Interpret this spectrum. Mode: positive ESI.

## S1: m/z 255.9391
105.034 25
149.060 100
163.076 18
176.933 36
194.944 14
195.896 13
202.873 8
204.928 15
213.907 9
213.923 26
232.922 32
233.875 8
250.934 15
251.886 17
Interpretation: Reads as inorganic or metal-containing ion. (p = 0.80). tR 548 s.

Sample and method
Organism: Mus musculus
Mass spectrometer: Q Exactive
Material: serum
Method: C18 positive mode DDA Q Exactive
Project: Maternal Infant Mouse Antibiotics
Repository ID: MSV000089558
